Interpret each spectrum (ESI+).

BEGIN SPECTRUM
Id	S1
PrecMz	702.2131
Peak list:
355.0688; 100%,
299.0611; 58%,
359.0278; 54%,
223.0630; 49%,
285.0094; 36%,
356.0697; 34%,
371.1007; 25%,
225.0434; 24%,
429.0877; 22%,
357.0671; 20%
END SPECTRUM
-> Likely siloxane background ion. Estimated probability 0.95. tR 10.6 min.

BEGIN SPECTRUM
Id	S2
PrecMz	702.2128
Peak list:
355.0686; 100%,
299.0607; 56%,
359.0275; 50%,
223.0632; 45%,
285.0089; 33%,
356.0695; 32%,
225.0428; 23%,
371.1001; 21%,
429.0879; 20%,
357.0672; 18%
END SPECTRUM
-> Likely siloxane background ion. Estimated probability 0.95. tR 10.6 min.

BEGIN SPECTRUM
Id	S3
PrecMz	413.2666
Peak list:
301.1396; 100% (C16H22NaO4+),
189.0143; 54% (C8H6NaO4+),
355.2780; 19%,
411.3194; 18%,
171.0125; 11%,
159.1154; 9% (C12H15+),
119.0882; 9%,
359.2424; 8%,
338.3050; 7%,
282.2790; 7%
END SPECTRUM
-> Tentatively Dioctyl Phthalate, CCCCCCCCOC(=O)c1ccccc1C(=O)OCCCCCCCC or a related isomer (C24H38O4, [M+Na]+). Estimated probability 0.63. tR 10.6 min.
Possible structures for C24H38O4 [M+Na]+ (probability): 0.43 Dioctyl Phthalate, CCCCCCCCOC(=O)c1ccccc1C(=O)OCCCCCCCC | 0.07 Diisooctyl phthalate, CC(C)CCCCCOC(=O)c1ccccc1C(=O)OCCCCCC(C)C | 0.50 none of these

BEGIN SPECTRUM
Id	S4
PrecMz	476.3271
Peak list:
347.1752; 100% (C20H28O3P+),
291.1127; 62% (C16H20O3P+),
235.0509; 26% (C12H12O3P+),
348.1791; 18%,
403.2388; 14% (C24H36O3P+),
292.1158; 12%,
404.2440; 4%,
349.1843; 4%,
459.3068; 3%,
236.0534; 3%
END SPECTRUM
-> Tentatively bis(2,4-ditert-butylphenyl) hydrogen phosphite, CC(C)(C)c1ccc(OP(O)Oc2ccc(C(C)(C)C)cc2C(C)(C)C)c(C(C)(C)C)c1 (C28H43O3P, [M+NH4]+). Likely class: Benzene and substituted derivatives. Estimated probability 0.59. tR 10.7 min.
Possible structures for C28H43O3P [M+NH4]+ (probability): 0.59 bis(2,4-ditert-butylphenyl) hydrogen phosphite, CC(C)(C)c1ccc(OP(O)Oc2ccc(C(C)(C)C)cc2C(C)(C)C)c(C(C)(C)C)c1 | 0.41 none of these

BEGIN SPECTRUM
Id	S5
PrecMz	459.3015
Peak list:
235.0501; 100% (C12H12O3P+),
347.1758; 90% (C20H28O3P+),
291.1127; 78% (C16H20O3P+),
292.1164; 31%,
348.1766; 10%,
457.3289; 8%,
227.0215; 7%,
159.0201; 7% (C6H8O3P+),
403.2407; 7% (C24H36O3P+),
236.0561; 6%
END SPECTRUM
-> Ion C28H44O3P+, likely [M+H]+ of C28H43O3P; structure open. Estimated probability 0.89. tR 10.7 min.
Possible structures for C28H43O3P [M+H]+ (probability): 0.49 bis(2,4-ditert-butylphenyl) hydrogen phosphite, CC(C)(C)c1ccc(OP(O)Oc2ccc(C(C)(C)C)cc2C(C)(C)C)c(C(C)(C)C)c1 | 0.03 bis(3,5-ditert-butylphenyl) hydrogen phosphite, CC(C)(C)c1cc(OP(O)Oc2cc(C(C)(C)C)cc(C(C)(C)C)c2)cc(C(C)(C)C)c1 | 0.03 bis(3,4-ditert-butylphenyl) hydrogen phosphite, CC(C)(C)c1ccc(OP(O)Oc2ccc(C(C)(C)C)c(C(C)(C)C)c2)cc1C(C)(C)C | 0.45 none of these

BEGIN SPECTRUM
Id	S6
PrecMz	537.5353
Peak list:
282.2794; 100% (C18H36NO+),
283.2819; 26%,
299.3039; 16% (C18H39N2O+),
281.2931; 16% (C18H37N2+),
535.3293; 6%,
300.3056; 5%,
284.2910; 5%,
283.0339; 3%,
310.3074; 3%,
461.2700; 3%
END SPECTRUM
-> Tentatively N-[2-(hexadecanoylamino)ethyl]hexadecanamide, CCCCCCCCCCCCCCCC(=O)NCCNC(=O)CCCCCCCCCCCCCCC or a related isomer (C34H68N2O2, [M+H]+). This scan alone may not settle the call. Estimated probability 0.53. tR 10.7 min.
Possible structures for C34H68N2O2 [M+H]+ (probability): 0.53 N-[2-(hexadecanoylamino)ethyl]hexadecanamide, CCCCCCCCCCCCCCCC(=O)NCCNC(=O)CCCCCCCCCCCCCCC | 0.47 none of these

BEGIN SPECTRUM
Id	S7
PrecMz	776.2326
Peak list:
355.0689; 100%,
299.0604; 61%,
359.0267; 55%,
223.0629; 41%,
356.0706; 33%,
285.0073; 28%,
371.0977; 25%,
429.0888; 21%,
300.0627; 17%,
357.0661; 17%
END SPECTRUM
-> Likely siloxane background ion. Estimated probability 0.95. tR 10.7 min.

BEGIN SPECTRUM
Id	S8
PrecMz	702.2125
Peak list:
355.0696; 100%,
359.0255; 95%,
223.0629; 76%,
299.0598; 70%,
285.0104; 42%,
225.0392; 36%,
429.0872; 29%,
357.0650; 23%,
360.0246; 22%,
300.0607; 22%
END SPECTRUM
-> Likely siloxane background ion. Estimated probability 0.95. tR 10.8 min.

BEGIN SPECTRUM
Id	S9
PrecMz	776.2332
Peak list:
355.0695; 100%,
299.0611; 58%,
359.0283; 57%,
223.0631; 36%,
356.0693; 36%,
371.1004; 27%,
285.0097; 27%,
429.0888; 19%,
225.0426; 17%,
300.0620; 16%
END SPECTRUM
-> Likely siloxane background ion. Estimated probability 0.95. tR 11.0 min.

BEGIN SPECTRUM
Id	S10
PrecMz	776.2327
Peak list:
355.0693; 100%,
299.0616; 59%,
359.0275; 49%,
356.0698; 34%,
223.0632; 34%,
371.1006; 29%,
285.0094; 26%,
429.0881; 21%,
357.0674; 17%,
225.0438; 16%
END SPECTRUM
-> Likely siloxane background ion. Estimated probability 0.95. tR 11.1 min.

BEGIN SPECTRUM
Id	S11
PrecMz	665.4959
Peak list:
665.4972; 100% (C37H70NaO8+ precursor),
353.2290; 22%,
409.2542; 15% (C21H38NaO6+),
410.2645; 8%,
354.2296; 7%,
313.2731; 4% (C19H37O3+),
663.4860; 2%,
365.2118; 2%,
207.1438; 2%,
189.1645; 2%
END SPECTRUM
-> Tentative composition C37H70NaO8+. Estimated probability 0.77. tR 11.2 min.

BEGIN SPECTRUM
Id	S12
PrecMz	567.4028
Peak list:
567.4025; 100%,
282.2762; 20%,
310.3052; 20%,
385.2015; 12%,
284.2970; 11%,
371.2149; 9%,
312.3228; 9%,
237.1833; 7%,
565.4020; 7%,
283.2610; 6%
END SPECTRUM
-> Tentative composition C36H55O5+. The call may need more than this one scan. tR 11.3 min.

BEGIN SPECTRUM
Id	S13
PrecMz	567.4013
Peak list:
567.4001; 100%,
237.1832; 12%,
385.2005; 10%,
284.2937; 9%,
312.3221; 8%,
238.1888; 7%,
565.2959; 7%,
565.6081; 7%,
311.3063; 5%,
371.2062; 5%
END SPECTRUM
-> Unassigned. tR 11.3 min.

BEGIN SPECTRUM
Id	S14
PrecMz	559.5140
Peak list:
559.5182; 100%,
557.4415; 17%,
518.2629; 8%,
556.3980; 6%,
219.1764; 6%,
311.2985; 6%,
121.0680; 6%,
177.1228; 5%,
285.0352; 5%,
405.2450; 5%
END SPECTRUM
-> Tentative composition C34H68N2NaO2+. Another ion of the same compound would help confirm this. tR 11.3 min.

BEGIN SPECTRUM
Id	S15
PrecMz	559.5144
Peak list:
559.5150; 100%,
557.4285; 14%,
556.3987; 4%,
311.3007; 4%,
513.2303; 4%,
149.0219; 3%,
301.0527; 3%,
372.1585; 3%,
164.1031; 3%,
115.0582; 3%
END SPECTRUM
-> Ion formula C34H68N2NaO2+; adduct and structure open. Another ion of the same compound would help confirm this. tR 11.3 min.

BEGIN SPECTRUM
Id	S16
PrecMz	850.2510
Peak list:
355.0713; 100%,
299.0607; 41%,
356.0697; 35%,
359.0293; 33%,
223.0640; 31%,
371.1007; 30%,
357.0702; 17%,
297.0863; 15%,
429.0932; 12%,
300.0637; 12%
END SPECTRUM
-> Likely siloxane background ion. Estimated probability 0.95. tR 11.4 min.

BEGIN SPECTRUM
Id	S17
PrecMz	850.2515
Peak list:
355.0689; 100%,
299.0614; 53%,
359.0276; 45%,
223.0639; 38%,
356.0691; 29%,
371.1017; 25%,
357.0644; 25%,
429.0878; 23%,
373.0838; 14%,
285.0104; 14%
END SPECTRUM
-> Likely siloxane background ion. Estimated probability 0.95. tR 11.5 min.

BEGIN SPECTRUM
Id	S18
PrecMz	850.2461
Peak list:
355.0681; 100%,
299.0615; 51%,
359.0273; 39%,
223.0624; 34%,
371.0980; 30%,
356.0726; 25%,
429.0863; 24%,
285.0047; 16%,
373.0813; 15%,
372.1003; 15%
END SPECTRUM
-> Likely siloxane background ion. Estimated probability 0.95. tR 11.5 min.

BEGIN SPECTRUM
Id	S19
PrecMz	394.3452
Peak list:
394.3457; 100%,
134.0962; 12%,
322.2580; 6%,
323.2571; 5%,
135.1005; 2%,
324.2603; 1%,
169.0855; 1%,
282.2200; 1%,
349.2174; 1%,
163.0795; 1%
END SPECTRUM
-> Tentative composition C28H44N+. The call may need more than this one scan. tR 11.6 min.

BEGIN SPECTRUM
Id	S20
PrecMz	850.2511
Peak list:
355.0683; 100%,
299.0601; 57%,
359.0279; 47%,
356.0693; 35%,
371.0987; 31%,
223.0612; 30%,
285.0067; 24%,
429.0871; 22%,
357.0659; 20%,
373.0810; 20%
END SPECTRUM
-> Likely siloxane background ion. Estimated probability 0.95. tR 11.6 min.

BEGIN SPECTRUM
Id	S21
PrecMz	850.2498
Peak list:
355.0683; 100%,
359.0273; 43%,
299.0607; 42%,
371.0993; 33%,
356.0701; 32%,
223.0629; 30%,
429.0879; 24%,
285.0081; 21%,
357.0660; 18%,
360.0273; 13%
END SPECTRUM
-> Likely siloxane background ion. Estimated probability 0.95. tR 11.7 min.

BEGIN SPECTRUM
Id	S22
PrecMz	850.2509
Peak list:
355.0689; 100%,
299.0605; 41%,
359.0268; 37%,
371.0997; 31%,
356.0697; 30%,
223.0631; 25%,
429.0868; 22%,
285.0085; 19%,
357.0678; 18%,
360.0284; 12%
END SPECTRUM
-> Likely siloxane background ion. Estimated probability 0.95. tR 11.7 min.

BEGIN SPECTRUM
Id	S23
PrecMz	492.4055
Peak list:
149.0233; 100% (C8H5O3+),
253.0390; 12%,
150.0257; 7%,
167.0395; 6%,
489.3849; 6%,
280.0449; 6%,
365.1907; 5%,
210.0604; 5%
END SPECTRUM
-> Tentative composition C30H54NO4+. This scan alone may not settle the call. Estimated probability 0.73. tR 11.8 min.
Possible structures for C30H50O4 [M+NH4]+ (probability): 0.11 Diundecyl phthalate, CCCCCCCCCCCOC(=O)c1ccccc1C(=O)OCCCCCCCCCCC | 0.89 none of these

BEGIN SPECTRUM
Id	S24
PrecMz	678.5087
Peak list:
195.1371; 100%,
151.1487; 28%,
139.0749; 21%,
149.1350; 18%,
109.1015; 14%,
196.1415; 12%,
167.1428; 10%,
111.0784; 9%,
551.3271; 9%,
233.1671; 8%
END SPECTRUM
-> Small ions: 167.1428 C11H19O+, 109.1015 C8H13+. tR 12.1 min.

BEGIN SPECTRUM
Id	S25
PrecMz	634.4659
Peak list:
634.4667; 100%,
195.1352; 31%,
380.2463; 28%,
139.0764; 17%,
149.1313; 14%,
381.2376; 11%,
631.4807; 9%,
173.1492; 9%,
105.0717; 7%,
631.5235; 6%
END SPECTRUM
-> Small ions: 149.1313 C11H17+. tR 12.1 min.

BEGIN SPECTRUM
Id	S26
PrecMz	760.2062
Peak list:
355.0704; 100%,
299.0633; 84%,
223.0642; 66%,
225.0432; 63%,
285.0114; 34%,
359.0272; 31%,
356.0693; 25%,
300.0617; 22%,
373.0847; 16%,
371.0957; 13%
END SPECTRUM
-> Likely siloxane background ion. Estimated probability 0.95. tR 12.2 min.

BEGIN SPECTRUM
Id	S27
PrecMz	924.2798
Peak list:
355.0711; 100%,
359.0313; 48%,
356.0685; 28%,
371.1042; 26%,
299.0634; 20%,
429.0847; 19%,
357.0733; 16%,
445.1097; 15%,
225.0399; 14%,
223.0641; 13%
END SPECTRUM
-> Likely siloxane background ion. Estimated probability 0.95. tR 12.2 min.

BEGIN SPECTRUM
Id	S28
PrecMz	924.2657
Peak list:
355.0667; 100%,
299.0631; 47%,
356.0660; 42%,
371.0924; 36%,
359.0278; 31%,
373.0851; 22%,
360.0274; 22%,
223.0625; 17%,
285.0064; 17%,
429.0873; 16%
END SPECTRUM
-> Likely siloxane background ion. Estimated probability 0.95. tR 12.2 min.

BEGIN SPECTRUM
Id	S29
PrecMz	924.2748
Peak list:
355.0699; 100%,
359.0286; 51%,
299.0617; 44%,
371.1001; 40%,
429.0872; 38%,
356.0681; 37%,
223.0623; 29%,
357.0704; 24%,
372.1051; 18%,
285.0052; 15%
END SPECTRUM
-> Likely siloxane background ion. Estimated probability 0.95. tR 12.3 min.

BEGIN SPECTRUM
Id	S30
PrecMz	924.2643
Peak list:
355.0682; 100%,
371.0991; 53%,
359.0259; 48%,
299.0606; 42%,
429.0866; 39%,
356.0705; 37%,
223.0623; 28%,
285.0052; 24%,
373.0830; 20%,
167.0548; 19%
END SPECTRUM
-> Likely siloxane background ion. Estimated probability 0.95. tR 12.4 min.

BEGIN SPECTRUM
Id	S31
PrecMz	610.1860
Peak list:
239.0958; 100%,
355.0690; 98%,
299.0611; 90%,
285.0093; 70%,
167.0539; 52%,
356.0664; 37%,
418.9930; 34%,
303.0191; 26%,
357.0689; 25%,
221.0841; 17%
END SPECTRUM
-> Likely siloxane background ion. Estimated probability 0.95. tR 12.7 min.

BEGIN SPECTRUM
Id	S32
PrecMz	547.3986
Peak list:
193.0127; 100% (C9H5O5+),
305.1376; 78% (C17H21O5+),
194.0137; 20%,
211.0220; 17% (C9H7O6+),
306.1398; 12%,
323.1488; 9% (C17H23O6+),
101.0728; 6%,
307.1382; 2%,
195.0174; 2%,
324.1489; 2%
END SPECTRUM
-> Ion C33H55O6+, likely [M+H]+ of C33H54O6; structure open. Likely class: Benzene and substituted derivatives. Estimated probability 0.96. tR 13.0 min.
Possible structures for C33H54O6 [M+H]+ (probability): 0.27 Tris(2-ethylhexyl)trimellitate, CCCCC(CC)COC(=O)c1ccc(C(=O)OCC(CC)CCCC)c(C(=O)OCC(CC)CCCC)c1 | 0.19 trioctyl benzene-1,2,4-tricarboxylate, CCCCCCCCOC(=O)c1ccc(C(=O)OCCCCCCCC)c(C(=O)OCCCCCCCC)c1 | 0.05 tris(6-methylheptyl) benzene-1,2,4-tricarboxylate, CC(C)CCCCCOC(=O)c1ccc(C(=O)OCCCCCC(C)C)c(C(=O)OCCCCCC(C)C)c1 | 0.04 trioctan-2-yl benzene-1,2,4-tricarboxylate, CCCCCCC(C)OC(=O)c1ccc(C(=O)OC(C)CCCCCC)c(C(=O)OC(C)CCCCCC)c1 | 0.45 none of these

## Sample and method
Sample origin: Staphylococcus aureus
Mass spectrometer: maXis
Treatment: monoculture
Method: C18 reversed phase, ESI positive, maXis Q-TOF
Medium: BHI liquid medium
Material: culture supernatant XAD16 extract
Strain: JE2
Setting: anaerobic culture
Study: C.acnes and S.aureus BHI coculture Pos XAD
